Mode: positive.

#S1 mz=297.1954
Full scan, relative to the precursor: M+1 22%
80.9483:8
81.0703:7 [C6H9+]
83.0858:3
85.1014:3
90.9769:6
91.0545:58 [C7H7+]
95.0858:10 [C7H11+]
98.9194:6
99.0805:4
106.0652:3
109.1014:7 [C8H13+ (loss of C11H12N2O)]
120.0808:15 [C8H10N+ (loss of C11H15NO)]
121.1010:6 [C9H13+ (loss of C10H12N2O)]
123.1165:3
127.1116:3
135.1166:5 [C10H15+ (loss of C9H10N2O)]
141.1272:3
163.0863:4 [C9H11N2O+ (loss of C10H14)]
169.1584:5 [C11H21O+ (loss of C8H4N2)]
181.1007:8 [C14H13+ (loss of C5H12N2O)]
183.1741:3
198.1273:98 [C14H16N+ (loss of C5H9NO)]
214.9173:6
232.9277:31
233.2261:3
241.1329:83 [C15H17N2O+ (loss of C4H8)]
243.2108:5
250.9380:17
251.2355:5
255.9469:4
256.2631:14
261.2205:9
262.2243:4
279.2308:34
280.2345:15
297.1958:100 [C19H25N2O+ precursor]
Call: Tentatively 1,1-dibenzyl-3-tert-butylurea, CC(C)(C)NC(=O)N(Cc1ccccc1)Cc1ccccc1 (C19H24N2O, [M+H]+). Likely class: Benzene and substituted derivatives. Confidence 0.69. RT 75 s. Energy setting: 25.
Chance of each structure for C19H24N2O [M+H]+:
  1,1-dibenzyl-3-tert-butylurea, CC(C)(C)NC(=O)N(Cc1ccccc1)Cc1ccccc1 (0.69)
  other (0.31)

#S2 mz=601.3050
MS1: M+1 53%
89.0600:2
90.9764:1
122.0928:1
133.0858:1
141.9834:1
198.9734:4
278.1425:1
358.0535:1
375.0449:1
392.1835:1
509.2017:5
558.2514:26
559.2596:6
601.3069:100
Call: Neutral losses: C3H6 to 559.2596. By mass alone: 89.0600 C4H9O2+. RT 75 s. Energy setting: 25.

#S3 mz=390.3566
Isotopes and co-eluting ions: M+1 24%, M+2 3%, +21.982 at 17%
284.2942:6 [C18H38NO+ (loss of C4H10O3)]
328.3203:11 [C20H42NO2+ (loss of C2H6O2)]
372.3472:1 [C22H46NO3+ (loss of H2O)]
390.3565:100 [C22H48NO4+ precursor]
Call: Ion formula probably C22H48NO4+. Confidence 0.60. RT 77 s. Energy setting: 25.
Chance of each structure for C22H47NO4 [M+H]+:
  CCCCCCCCCCCCCCN(CCOCCO)CCOCCO (0.26)
  other (0.74)

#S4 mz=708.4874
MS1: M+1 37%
87.0444:23 [C4H7O2+]
89.0600:98 [C4H9O2+]
117.0911:3
121.0647:9 [C8H9O+]
131.0701:14 [C6H11O3+]
133.0858:100 [C6H13O3+]
147.0799:8 [C10H11O+]
149.0959:3
163.1104:4
165.0909:11 [C10H13O2+]
167.1070:4
175.0961:8 [C8H15O4+]
177.1119:37 [C8H17O4+]
191.1056:6
193.1225:2
209.1165:7 [C12H17O3+]
211.1320:4
221.1385:5 [C10H21O5+]
233.1897:30 [C16H25O+]
235.1322:4
255.1591:3
259.2054:7 [C18H27O+]
275.2352:3
277.2156:56 [C18H29O2+]
299.1837:2
301.8514:4
303.2301:5
321.2409:12
495.2630:4
551.3257:4
579.3335:6
607.3884:3
663.4513:4
691.4634:24 [C36H67O12+ (loss of NH3)]
708.4873:29 [C36H70NO12+ precursor]
Call: Tentatively Octoxynol-11, CC(C)(C)CC(C)(C)c1ccc(OCCOCCOCCOCCOCCOCCOCCOCCOCCOCCOCCO)cc1 (C36H66O12, [M+NH4]+). Confidence 0.58. RT 78 s. Energy setting: 25.
Chance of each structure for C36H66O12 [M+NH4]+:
  Octoxynol-11, CC(C)(C)CC(C)(C)c1ccc(OCCOCCOCCOCCOCCOCCOCCOCCOCCOCCOCCO)cc1 (0.58)
  CCCCCCCCc1ccc(OCCOCCOCCOCCOCCOCCOCCOCCOCCOCCOCCO)cc1 (0.08)
  other (0.34)

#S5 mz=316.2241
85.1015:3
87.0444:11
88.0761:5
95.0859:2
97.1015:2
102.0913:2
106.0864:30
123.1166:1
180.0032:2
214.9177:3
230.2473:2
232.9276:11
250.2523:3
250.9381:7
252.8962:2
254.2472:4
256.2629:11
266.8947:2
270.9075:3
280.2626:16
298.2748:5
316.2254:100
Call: Composition C18H31NNaO2+; not identified further. This ion alone may not settle the call. The spectrum may be mixed. RT 76 s. Energy setting: 25.

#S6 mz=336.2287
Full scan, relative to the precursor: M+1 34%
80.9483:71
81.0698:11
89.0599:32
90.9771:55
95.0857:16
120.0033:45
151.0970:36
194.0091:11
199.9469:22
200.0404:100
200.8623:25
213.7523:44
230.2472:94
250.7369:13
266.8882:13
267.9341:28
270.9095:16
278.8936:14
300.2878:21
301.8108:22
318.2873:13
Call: By mass alone: 95.0857 C7H11+, 89.0599 C4H9O2+, 81.0698 C6H9+. RT 75 s. Energy setting: 25.

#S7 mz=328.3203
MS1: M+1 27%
132.1020:1 [C6H14NO2+ (loss of C14H28)]
146.1173:1 [C7H16NO2+ (loss of C13H26)]
227.0631:1
227.1536:1
328.3201:100 [C20H42NO2+ precursor]
Call: Ion formula probably C20H42NO2+. Confidence 0.73. RT 78 s. Energy setting: 25.

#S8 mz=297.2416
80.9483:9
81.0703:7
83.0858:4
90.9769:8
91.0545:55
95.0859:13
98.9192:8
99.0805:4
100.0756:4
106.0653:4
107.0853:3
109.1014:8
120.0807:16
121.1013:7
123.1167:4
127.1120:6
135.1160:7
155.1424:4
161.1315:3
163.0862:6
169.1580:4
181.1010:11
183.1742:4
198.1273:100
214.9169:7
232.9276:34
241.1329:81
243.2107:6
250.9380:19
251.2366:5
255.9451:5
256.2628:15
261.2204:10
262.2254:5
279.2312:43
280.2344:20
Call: Neutral losses: H2O to 279.2312. By mass alone: 127.1120 C8H15O+, 121.1013 C9H13+, 109.1014 C8H13+, 95.0859 C7H11+, 91.0545 C7H7+, 81.0703 C6H9+. The spectrum may be mixed. RT 76 s. Energy setting: 25.

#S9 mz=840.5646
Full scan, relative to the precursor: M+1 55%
87.0444:29 [C4H7O2+]
89.0600:100 [C4H9O2+]
107.0689:4
121.0646:9 [C8H9O+]
131.0701:21 [C6H11O3+]
133.0857:93 [C6H13O3+]
147.0800:8 [C10H11O+]
165.0907:8 [C10H13O2+]
175.0953:8
177.1119:29 [C8H17O4+]
184.0746:5
209.1173:8 [C12H17O3+]
217.9789:4 [C2H4NO11+]
233.1896:28 [C16H25O+]
235.1321:5 [C14H19O3+]
255.1597:5 [C14H23O4+]
259.2053:5 [C18H27O+]
266.0604:4
277.2161:47 [C18H29O2+]
321.2426:11 [C20H33O3+]
399.1811:5 [C23H27O6+]
419.9695:5
823.5416:14 [C42H79O15+ (loss of NH3)]
831.6302:5
840.5658:25 [C42H82NO15+ precursor]
Call: C42H82NO15+; most likely C42H78O15 as [M+NH4]+. No structure assigned. Confidence 0.73. RT 77 s. Energy setting: 25.
Chance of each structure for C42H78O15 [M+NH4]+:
  Triton X-100.14, CC(C)(C)CC(C)(C)c1ccc(OCCOCCOCCOCCOCCOCCOCCOCCOCCOCCOCCOCCOCCOCCO)cc1 (0.30)
  CCCCCCCCc1ccc(OCCOCCOCCOCCOCCOCCOCCOCCOCCOCCOCCOCCOCCOCCO)cc1 (0.15)
  other (0.55)

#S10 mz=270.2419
80.9480:4
81.0703:11 [C6H9+ (loss of C10H23NO2)]
83.0858:6 [C6H11+ (loss of C10H21NO2)]
88.0758:9 [C4H10NO+ (loss of C12H22O)]
95.0859:16 [C7H11+ (loss of C9H21NO2)]
97.1012:8 [C7H13+ (loss of C9H19NO2)]
102.0550:4 [C4H8NO2+ (loss of C12H24)]
109.1014:13 [C8H13+ (loss of C8H19NO2)]
111.1169:7 [C8H15+ (loss of C8H17NO2)]
116.0705:3 [C5H10NO2+ (loss of C11H22)]
121.1010:5 [C9H13+ (loss of C7H19NO2)]
123.1168:10 [C9H15+ (loss of C7H17NO2)]
125.1324:5 [C9H17+ (loss of C7H15NO2)]
133.1011:5 [C10H13+ (loss of C6H19NO2)]
134.0187:4
135.0024:8
135.1167:7 [C10H15+ (loss of C6H17NO2)]
137.1322:8 [C10H17+ (loss of C6H15NO2)]
141.1270:8 [C9H17O+ (loss of C7H15NO)]
142.1302:5
147.1164:4 [C11H15+ (loss of C5H17NO2)]
151.1476:5 [C11H19+ (loss of C5H13NO2)]
207.2104:11 [C15H27+ (loss of CH5NO2)]
211.0861:5
216.1831:8
217.1951:18 [C16H25+ (loss of 2 H2O + NH3)]
224.2092:6
225.2204:3
227.1492:5
234.1920:6
235.2051:19 [C16H27O+ (loss of H2O + NH3)]
242.2475:15 [C15H32NO+ (loss of CO)]
252.2037:34
252.2325:4 [C16H30NO+ (loss of H2O)]
253.2161:7 [C16H29O2+ (loss of NH3)]
270.2428:100 [C16H32NO2+ precursor]
Call: Composition C16H32NO2+; not identified further. Confidence 0.97. The spectrum may be mixed. RT 79 s. Energy setting: 25.

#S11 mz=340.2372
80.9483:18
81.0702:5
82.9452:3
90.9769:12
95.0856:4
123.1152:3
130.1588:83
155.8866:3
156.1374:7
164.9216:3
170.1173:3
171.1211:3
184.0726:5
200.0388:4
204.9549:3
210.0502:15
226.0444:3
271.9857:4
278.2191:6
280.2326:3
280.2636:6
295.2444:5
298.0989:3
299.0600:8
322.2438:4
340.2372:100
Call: By mass alone: 130.1588 C8H20N+, 95.0856 C7H11+, 81.0702 C6H9+. The spectrum may be mixed. RT 77 s. Energy setting: 25.

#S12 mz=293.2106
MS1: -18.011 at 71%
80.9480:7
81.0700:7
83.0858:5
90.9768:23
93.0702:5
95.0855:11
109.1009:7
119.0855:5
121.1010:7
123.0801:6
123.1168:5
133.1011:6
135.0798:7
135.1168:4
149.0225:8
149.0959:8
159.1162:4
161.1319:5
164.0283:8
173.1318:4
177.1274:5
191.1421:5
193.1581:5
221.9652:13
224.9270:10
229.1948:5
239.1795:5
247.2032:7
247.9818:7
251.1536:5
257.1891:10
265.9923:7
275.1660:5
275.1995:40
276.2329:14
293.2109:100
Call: Composition C18H29O3+; not identified further. RT 76 s. Energy setting: 25.

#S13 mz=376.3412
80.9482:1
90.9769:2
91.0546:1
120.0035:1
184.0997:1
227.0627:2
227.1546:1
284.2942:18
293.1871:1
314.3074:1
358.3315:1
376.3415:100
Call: Candidate ion formulas, none certain: C21H46NO4+ 0.89. Assuming C21H46NO4+: peaks explained: 358.3315 C21H44NO3+, 284.2942 C18H38NO+. RT 76 s. Energy setting: 25.

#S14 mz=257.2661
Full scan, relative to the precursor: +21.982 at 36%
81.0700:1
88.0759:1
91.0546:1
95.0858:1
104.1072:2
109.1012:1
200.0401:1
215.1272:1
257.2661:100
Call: C16H34NO+; most likely C16H33NO as [M+H]+. No structure assigned. The selected precursor is its M+1 isotope peak. Confidence 0.74. RT 76 s. Energy setting: 25.

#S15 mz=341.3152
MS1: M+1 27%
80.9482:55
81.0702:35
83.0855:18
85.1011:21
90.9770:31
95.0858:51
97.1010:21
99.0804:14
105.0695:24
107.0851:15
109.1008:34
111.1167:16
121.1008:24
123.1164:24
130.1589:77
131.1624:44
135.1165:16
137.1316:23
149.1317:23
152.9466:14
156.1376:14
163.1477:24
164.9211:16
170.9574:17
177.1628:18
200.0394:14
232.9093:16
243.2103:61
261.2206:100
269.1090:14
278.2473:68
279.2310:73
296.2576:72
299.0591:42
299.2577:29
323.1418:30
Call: Ion formula probably C20H41N2O2+. This spectrum alone may not be enough to confirm it. RT 75 s. Energy setting: 25.

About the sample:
Organism: Homo sapiens
Acquired on: ABI Sciex 6600 TripleTOF
Strain: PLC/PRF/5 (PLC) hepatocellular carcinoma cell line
Genotype: circLARP2 knockout
Material: Cultured cells
This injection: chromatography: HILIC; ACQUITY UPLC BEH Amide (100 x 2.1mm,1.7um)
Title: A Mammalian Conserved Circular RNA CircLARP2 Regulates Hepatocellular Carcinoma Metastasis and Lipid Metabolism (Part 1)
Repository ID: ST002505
